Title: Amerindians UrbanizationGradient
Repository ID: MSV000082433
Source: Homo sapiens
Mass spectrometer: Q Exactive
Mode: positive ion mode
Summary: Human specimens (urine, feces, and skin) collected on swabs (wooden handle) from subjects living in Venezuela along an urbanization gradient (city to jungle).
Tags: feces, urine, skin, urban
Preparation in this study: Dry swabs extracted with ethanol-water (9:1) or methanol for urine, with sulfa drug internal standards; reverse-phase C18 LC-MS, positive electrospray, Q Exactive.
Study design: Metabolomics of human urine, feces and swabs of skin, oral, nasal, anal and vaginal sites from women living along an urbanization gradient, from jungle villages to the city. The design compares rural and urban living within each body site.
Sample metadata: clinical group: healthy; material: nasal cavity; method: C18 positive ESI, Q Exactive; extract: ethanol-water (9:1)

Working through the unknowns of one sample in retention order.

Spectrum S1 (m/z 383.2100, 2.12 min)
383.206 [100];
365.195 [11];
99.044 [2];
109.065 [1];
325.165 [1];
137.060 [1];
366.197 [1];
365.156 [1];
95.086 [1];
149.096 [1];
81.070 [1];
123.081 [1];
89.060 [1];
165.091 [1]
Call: Low-mass fragments fit 149.096 C10H13O+, 109.065 C7H9O+, 99.044 C5H7O2+, 95.086 C7H11+, 89.060 C4H9O2+, 81.070 C6H9+.

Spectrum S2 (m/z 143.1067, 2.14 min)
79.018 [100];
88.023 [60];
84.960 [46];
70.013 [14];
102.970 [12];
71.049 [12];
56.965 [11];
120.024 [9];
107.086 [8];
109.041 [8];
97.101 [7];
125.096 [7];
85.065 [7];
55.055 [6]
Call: C8H15O2+; most likely C8H14O2 as [M+H]+. No structure assigned. Some main peaks are unassigned, so the spectrum may be mixed.

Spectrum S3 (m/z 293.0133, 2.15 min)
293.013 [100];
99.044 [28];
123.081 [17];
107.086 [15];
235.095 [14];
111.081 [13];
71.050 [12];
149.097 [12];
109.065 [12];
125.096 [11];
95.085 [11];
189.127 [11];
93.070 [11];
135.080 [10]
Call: Ion formula C9H10N4NaO2S2+; adduct and structure open. This ion alone may not settle the call.

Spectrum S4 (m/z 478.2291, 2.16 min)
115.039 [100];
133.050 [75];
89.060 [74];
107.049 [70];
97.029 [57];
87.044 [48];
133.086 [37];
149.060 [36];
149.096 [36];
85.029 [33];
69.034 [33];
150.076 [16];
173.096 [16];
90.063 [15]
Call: Tentatively CC(CCc1ccc(O)cc1)OC1OC(COC2OCC(O)(CO)C2O)C(O)C(O)C1O or a related isomer (C21H32O11, [M+NH4]+). (p = 0.62).
Peaks:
  173.096 = C12H13O+
  150.076 = C5H12NO4+
  149.096 = C10H13O+
  149.060 = C9H9O2+
  133.086 = C6H13O3+
  133.050 = C5H9O4+
  115.039 = C5H7O3+
  107.049 = C7H7O+
  97.029 = C5H5O2+
  89.060 = C4H9O2+
  87.044 = C4H7O2+
  85.029 = C4H5O2+
  69.034 = C4H5O+
Ranked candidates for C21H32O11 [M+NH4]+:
  CC(CCc1ccc(O)cc1)OC1OC(COC2OCC(O)(CO)C2O)C(O)C(O)C1O: 62%
  CC(CCc1ccc(O)cc1)OC1OC(COC2OC(CO)C(O)C2O)C(O)C(O)C1O: 6%
  CC(CCc1ccc(O)cc1)OC1OC(COC2OCC(O)C(O)C2O)C(O)C(O)C1O: 3%
  other: 29%

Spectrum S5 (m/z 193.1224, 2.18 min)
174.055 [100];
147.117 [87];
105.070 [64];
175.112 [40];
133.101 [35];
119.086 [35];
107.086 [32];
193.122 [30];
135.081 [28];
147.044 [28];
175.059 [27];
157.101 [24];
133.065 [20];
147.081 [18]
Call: Ion formula C12H17O2+; adduct and structure open. (p = 0.99).
Peaks:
  193.122 = precursor
  175.112 = C12H15O+ loss of H2O
  157.101 = C12H13+ loss of 2 H2O
  147.117 = C11H15+ loss of CH2O2
  147.081 = C10H11O+ loss of C2H6O
  135.081 = C9H11O+ loss of C3H6O
  133.101 = C10H13+ loss of C2H4O2
  133.065 = C9H9O+ loss of C3H8O
  119.086 = C9H11+ loss of C3H6O2
  107.086 = C8H11+ loss of C4H6O2
  105.070 = C8H9+ loss of C4H8O2

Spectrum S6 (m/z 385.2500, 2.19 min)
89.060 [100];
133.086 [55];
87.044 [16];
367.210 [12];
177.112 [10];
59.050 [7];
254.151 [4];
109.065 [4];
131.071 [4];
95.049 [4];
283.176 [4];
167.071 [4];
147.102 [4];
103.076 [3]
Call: Low-mass fragments fit 133.086 C6H13O3+, 89.060 C4H9O2+, 87.044 C4H7O2+, 59.050 C3H7O+.

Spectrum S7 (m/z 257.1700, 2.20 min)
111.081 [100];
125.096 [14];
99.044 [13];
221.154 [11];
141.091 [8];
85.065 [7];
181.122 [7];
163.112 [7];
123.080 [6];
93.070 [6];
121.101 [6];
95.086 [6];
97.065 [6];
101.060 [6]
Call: Low-mass fragments fit 111.081 C7H11O+, 97.065 C6H9O+, 95.086 C7H11+, 93.070 C7H9+, 85.065 C5H9O+.

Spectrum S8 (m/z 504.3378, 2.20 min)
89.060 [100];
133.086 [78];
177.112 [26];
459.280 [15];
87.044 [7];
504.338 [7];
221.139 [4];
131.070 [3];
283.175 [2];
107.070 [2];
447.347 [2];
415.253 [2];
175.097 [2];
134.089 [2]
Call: Tentatively CCOCCOCCOCCOCCOCCOCCOCCOCCOCCOCCO (C22H46O11, [M+NH4]+). Class: Organooxygen compounds. (p = 0.64).
Peaks:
  504.338 = precursor
  459.280 = C20H43O11+ loss of C2H7N
  177.112 = C8H17O4+
  133.086 = C6H13O3+
  89.060 = C4H9O2+
  87.044 = C4H7O2+
Ranked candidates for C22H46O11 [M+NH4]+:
  CCOCCOCCOCCOCCOCCOCCOCCOCCOCCOCCO: 64%
  OCCOCCOCCOCCOCCCCOCCOCCOCCOCCOCCO: 3%
  other: 33%

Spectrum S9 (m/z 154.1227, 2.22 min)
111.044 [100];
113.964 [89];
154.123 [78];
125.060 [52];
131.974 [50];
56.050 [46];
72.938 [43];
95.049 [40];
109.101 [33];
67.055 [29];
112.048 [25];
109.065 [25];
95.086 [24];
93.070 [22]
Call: Ion formula C9H16NO+; adduct and structure open.

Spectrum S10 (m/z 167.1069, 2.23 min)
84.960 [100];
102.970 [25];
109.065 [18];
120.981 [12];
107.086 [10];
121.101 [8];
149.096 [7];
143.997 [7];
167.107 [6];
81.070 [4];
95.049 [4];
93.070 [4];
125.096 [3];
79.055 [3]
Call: C10H15O2+; most likely C10H14O2 as [M+H]+. No structure assigned. Some main peaks are unassigned, so the spectrum may be mixed.

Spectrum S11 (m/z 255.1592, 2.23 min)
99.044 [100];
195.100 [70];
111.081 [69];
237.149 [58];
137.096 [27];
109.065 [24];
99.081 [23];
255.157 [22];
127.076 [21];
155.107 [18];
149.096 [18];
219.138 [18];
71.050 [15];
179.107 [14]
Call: C14H23O4+; most likely C14H22O4 as [M+H]+. No structure assigned. (p = 0.75).
Peaks:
  255.157 = precursor
  237.149 = C14H21O3+ loss of H2O
  219.138 = C14H19O2+ loss of 2 H2O
  179.107 = C11H15O2+ loss of C3H8O2
  155.107 = C9H15O2+ loss of C5H8O2
  149.096 = C10H13O+ loss of C4H10O3
  137.096 = C9H13O+ loss of C5H10O3
  127.076 = C7H11O2+ loss of C7H12O2
  111.081 = C7H11O+ loss of C7H12O3
  109.065 = C7H9O+ loss of C7H14O3
  99.081 = C6H11O+ loss of C8H12O3
  99.044 = C5H7O2+ loss of C9H16O2
  71.050 = C4H7O+ loss of C10H16O3

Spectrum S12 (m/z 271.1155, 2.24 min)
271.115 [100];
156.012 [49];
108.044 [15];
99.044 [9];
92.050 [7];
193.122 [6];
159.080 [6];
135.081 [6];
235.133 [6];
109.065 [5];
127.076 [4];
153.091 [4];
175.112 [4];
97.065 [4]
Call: Ion formula probably C11H20NaO6+. This ion alone may not settle the call.

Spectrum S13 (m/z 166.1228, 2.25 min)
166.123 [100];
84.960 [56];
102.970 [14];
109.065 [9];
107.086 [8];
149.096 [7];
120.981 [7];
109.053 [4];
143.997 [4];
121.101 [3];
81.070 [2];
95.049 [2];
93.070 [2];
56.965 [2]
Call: Ion formula C10H16NO+; adduct and structure open.

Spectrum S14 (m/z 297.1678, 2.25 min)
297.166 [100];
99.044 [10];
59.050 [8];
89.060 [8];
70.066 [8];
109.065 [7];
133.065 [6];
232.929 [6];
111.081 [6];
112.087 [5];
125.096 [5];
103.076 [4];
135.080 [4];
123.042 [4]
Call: Low-mass fragments fit 111.081 C7H11O+, 103.076 C5H11O2+, 99.044 C5H7O2+, 89.060 C4H9O2+, 70.066 C4H8N+, 59.050 C3H7O+.

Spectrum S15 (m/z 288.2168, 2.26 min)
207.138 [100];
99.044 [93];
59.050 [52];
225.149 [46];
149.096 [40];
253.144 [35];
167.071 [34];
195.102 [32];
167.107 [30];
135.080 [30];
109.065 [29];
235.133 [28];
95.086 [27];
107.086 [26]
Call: C15H30NO4+; most likely C15H26O4 as [M+NH4]+. No structure assigned. This scan alone may not settle the call. (p = 0.75).
Peaks:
  225.149 = C13H21O3+ loss of C2H9NO
  207.138 = C13H19O2+ loss of C2H11NO2
  149.096 = C10H13O+ loss of C5H17NO3
  135.080 = C9H11O+ loss of C6H19NO3
  109.065 = C7H9O+ loss of C8H21NO3
  107.086 = C8H11+ loss of C7H19NO4
  99.044 = C5H7O2+ loss of C10H23NO2
  95.086 = C7H11+ loss of C8H19NO4
  59.050 = C3H7O+

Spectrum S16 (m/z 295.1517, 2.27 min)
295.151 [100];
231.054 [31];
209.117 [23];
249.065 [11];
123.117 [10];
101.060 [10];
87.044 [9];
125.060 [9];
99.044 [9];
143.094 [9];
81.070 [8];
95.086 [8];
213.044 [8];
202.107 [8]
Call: C14H24NaO5+; most likely C14H24O5 as [M+Na]+. No structure assigned. (p = 0.77).
Peaks:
  295.151 = precursor
  209.117 = C12H17O3+ loss of C2H7NaO2
  125.060 = C7H9O2+ loss of C7H15NaO3
  123.117 = C9H15+ loss of C5H9NaO5
  101.060 = C5H9O2+ loss of C9H15NaO3
  99.044 = C5H7O2+ loss of C9H17NaO3
  95.086 = C7H11+
  87.044 = C4H7O2+
  81.070 = C6H9+

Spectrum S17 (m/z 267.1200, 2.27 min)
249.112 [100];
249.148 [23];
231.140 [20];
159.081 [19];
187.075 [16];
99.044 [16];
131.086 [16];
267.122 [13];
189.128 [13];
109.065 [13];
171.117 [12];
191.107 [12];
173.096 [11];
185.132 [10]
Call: Ion formula probably C12H20NaO5+.

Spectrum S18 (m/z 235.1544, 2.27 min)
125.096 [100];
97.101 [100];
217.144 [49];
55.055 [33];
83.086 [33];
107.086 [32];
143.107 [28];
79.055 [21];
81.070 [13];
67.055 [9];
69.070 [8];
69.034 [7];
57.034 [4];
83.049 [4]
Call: Tentatively the lipid MG 8:0;O (C11H22O5, [M+H]+). (p = 0.77).
Peaks:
  217.144 = C11H21O4+ loss of H2O
  143.107 = C8H15O2+ loss of C3H8O3
  107.086 = C8H11+ loss of C3H12O5
  97.101 = C7H13+ loss of C4H10O5
  83.086 = C6H11+ loss of C5H12O5
  81.070 = C6H9+ loss of C5H14O5
  79.055 = C6H7+ loss of C5H16O5
  69.070 = C5H9+ loss of C6H14O5
  69.034 = C4H5O+ loss of C7H18O4
  67.055 = C5H7+ loss of C6H16O5
  57.034 = C3H5O+ loss of C8H18O4
  55.055 = C4H7+ loss of C7H16O5

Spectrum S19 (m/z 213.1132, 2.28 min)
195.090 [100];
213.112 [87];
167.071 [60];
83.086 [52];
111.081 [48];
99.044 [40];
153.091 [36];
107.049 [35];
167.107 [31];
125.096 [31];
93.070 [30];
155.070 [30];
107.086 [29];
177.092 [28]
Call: Ion formula probably C11H17O4+. (p = 0.88).
Peaks:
  213.112 = precursor
  177.092 = C11H13O2+ loss of 2 H2O
  167.107 = C10H15O2+ loss of CH2O2
  167.071 = C9H11O3+ loss of C2H6O
  155.070 = C8H11O3+ loss of C3H6O
  153.091 = C9H13O2+ loss of C2H4O2
  111.081 = C7H11O+ loss of C4H6O3
  107.086 = C8H11+ loss of C3H6O4
  107.049 = C7H7O+ loss of C4H10O3
  99.044 = C5H7O2+ loss of C6H10O2
  93.070 = C7H9+ loss of C4H8O4
  83.086 = C6H11+ loss of C5H6O4

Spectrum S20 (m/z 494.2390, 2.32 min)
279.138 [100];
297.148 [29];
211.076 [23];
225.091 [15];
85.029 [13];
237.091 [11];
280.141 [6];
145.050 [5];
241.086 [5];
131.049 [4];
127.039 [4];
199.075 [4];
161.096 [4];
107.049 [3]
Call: C25H36NO9+; most likely C25H32O9 as [M+NH4]+. No structure assigned. Some main peaks are unassigned, so the spectrum may be mixed.

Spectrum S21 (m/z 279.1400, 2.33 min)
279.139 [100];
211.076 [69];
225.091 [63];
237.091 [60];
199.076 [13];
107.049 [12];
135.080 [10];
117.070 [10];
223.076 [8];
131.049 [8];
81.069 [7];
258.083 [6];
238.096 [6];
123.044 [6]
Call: C19H19O2+; most likely C19H18O2 as [M+H]+. No structure assigned. (p = 0.90).
Peaks:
  279.139 = precursor
  237.091 = C16H13O2+ loss of C3H6
  225.091 = C15H13O2+ loss of C4H6
  223.076 = C15H11O2+ loss of C4H8
  211.076 = C14H11O2+ loss of C5H8
  199.076 = C13H11O2+ loss of C6H8
  135.080 = C9H11O+ loss of C10H8O
  131.049 = C9H7O+ loss of C10H12O
  123.044 = C7H7O2+ loss of C12H12
  117.070 = C9H9+ loss of C10H10O2
  107.049 = C7H7O+ loss of C12H12O
Ranked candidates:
  Oc1ccc2cc1Oc1ccc(cc1)CCC=CC=CC2 as [M+H]+: 30%
  Oc1ccc2cc1Oc1ccc(cc1)CCC=CC(O)CC2 as [M+H-H2O]+: 5%
  other: 65%

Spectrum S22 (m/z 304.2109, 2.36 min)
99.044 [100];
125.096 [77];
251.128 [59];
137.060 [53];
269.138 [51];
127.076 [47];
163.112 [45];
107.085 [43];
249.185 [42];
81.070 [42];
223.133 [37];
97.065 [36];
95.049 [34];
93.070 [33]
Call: Ion formula probably C15H30NO5+. This scan alone may not settle the call. (p = 0.75).
Peaks:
  223.133 = C13H19O3+ loss of C2H11NO2
  163.112 = C11H15O+ loss of C4H15NO4
  137.060 = C8H9O2+ loss of C7H21NO3
  127.076 = C7H11O2+ loss of C8H19NO3
  107.085 = C8H11+ loss of C7H19NO5
  99.044 = C5H7O2+
  97.065 = C6H9O+
  95.049 = C6H7O+
  93.070 = C7H9+
  81.070 = C6H9+

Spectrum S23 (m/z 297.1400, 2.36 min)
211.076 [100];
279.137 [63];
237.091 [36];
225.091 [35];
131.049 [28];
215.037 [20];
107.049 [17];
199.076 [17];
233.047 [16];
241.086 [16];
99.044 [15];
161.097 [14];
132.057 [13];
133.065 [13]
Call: No annotation.

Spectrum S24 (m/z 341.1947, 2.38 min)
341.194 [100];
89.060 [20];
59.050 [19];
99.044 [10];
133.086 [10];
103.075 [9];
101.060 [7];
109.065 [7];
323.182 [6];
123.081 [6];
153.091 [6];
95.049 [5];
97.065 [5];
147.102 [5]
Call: Ranked ion formulas (unconfirmed): C18H29O6+ (score 0.81, explains 91%). Under C18H29O6+: fragment formulas: 153.091 C9H13O2+, 147.102 C7H15O3+, 133.086 C6H13O3+, 109.065 C7H9O+, 103.075 C5H11O2+, 101.060 C5H9O2+, 99.044 C5H7O2+, 97.065 C6H9O+, 95.049 C6H7O+, 89.060 C4H9O2+, 59.050 C3H7O+.

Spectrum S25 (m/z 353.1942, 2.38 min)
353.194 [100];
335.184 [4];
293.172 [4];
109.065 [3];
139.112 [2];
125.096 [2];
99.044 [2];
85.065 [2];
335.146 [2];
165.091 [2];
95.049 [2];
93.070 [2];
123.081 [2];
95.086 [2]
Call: C17H30NaO6+; most likely C17H30O6 as [M+Na]+. No structure assigned. This scan alone may not settle the call. (p = 0.83).
Peaks:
  353.194 = precursor
  335.184 = C17H28NaO5+ loss of H2O
  293.172 = C15H26NaO4+ loss of C2H4O2
  165.091 = C10H13O2+ loss of C7H17NaO4
  139.112 = C9H15O+
  109.065 = C7H9O+
  99.044 = C5H7O2+
  95.086 = C7H11+
  95.049 = C6H7O+
  93.070 = C7H9+
  85.065 = C5H9O+

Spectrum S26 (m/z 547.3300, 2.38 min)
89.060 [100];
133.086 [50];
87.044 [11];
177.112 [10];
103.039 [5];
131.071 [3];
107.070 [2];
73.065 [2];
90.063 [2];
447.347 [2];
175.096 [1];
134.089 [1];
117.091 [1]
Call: Likely dodecaethylene glycol, OCCOCCOCCOCCOCCOCCOCCOCCOCCOCCOCCOCCO (C24H50O13, [M+H]+). Class: Organooxygen compounds. (p = 0.84).
Peaks:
  177.112 = C8H17O4+ from *CCOCCOCCOCCO
  133.086 = C6H13O3+ from *CCOCCOCCO
  103.039 = C4H7O3+
  89.060 = C4H9O2+ from *CCOCCO
  87.044 = C4H7O2+
Ranked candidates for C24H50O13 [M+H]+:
  dodecaethylene glycol, OCCOCCOCCOCCOCCOCCOCCOCCOCCOCCOCCOCCO: 84%
  other: 16%

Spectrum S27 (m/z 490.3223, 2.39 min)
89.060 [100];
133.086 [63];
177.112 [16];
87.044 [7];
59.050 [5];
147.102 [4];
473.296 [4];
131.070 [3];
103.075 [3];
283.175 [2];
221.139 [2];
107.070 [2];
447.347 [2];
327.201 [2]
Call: Likely COCCOCCOCCOCCOCCOCCOCCOCCOCCOCCO (C21H44O11, [M+NH4]+). Class: Organooxygen compounds. (p = 0.72).
Peaks:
  177.112 = C8H17O4+
  133.086 = C6H13O3+
  89.060 = C4H9O2+
  87.044 = C4H7O2+
  59.050 = C3H7O+
Ranked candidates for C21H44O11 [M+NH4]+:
  COCCOCCOCCOCCOCCOCCOCCOCCOCCOCCO: 72%
  other: 28%

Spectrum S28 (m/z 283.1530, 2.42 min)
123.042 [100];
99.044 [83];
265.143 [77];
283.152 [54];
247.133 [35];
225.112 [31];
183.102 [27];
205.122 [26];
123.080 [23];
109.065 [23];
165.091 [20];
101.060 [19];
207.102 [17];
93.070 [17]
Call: Losses from the precursor: H2O to 265.143, 2 H2O to 247.133. Low-mass fragments fit 109.065 C7H9O+, 101.060 C5H9O2+, 99.044 C5H7O2+, 93.070 C7H9+.

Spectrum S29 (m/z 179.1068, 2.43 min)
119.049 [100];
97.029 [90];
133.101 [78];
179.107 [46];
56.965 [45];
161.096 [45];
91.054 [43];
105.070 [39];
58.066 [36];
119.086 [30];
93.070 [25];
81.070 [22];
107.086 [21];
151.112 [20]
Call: C11H15O2+; most likely C11H14O2 as [M+H]+. No structure assigned. (p = 0.81).
Peaks:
  179.107 = precursor
  161.096 = C11H13O+ loss of H2O
  151.112 = C10H15O+ loss of CO
  133.101 = C10H13+ loss of CH2O2
  119.086 = C9H11+ loss of C2H4O2
  119.049 = C8H7O+ loss of C3H8O
  107.086 = C8H11+ loss of C3H4O2
  105.070 = C8H9+ loss of C3H6O2
  97.029 = C5H5O2+ loss of C6H10
  93.070 = C7H9+ loss of C4H6O2
  91.054 = C7H7+ loss of C4H8O2
  81.070 = C6H9+ loss of C5H6O2
